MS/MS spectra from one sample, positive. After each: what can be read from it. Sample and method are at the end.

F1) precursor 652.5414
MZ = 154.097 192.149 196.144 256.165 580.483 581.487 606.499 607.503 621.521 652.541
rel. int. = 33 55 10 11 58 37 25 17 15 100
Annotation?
Small ions: 154.097 C7H12N3O+. Retention 462 s.

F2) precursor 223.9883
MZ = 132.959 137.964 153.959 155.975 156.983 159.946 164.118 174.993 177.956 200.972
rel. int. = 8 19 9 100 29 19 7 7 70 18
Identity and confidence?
Likely inorganic or metal-containing ion. Retention 462 s.

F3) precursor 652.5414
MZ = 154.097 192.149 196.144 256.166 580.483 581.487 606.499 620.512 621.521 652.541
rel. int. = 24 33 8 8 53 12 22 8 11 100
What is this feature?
Small ions: 154.097 C7H12N3O+. Retention 463 s.

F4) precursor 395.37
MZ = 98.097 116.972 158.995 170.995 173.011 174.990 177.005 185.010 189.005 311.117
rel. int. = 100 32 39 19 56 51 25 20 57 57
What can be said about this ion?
Small ions: 98.097 C6H12N+. Retention 464 s.

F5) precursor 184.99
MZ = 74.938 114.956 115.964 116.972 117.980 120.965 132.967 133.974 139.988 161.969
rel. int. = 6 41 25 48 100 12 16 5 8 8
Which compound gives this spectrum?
Likely inorganic or metal-containing ion. Retention 464 s.

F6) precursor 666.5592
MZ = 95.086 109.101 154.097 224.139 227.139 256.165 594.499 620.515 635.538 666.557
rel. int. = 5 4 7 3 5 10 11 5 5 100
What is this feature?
Small ions: 154.097 C7H12N3O+, 109.101 C8H13+, 95.086 C7H11+. Retention 465 s.

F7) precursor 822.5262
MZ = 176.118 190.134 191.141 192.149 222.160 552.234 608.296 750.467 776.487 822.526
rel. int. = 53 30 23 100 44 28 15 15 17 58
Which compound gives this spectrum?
Unknown. Retention 465 s.

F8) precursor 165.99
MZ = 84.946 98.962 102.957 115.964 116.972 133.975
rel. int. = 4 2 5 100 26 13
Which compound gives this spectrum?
Likely inorganic or metal-containing ion. Retention 466 s.

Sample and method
Species: Euphorbiaceae
Acquired on: Q-Exactive Plus
Preparation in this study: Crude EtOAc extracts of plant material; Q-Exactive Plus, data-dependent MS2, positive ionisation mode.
Setting: New Caledonia
Method: Q-Exactive Plus, ddMS2, positive mode
Material: plant crude extract
Extract: ethyl acetate
Dataset: New Caledonian Euphorbiaceae part1
MassIVE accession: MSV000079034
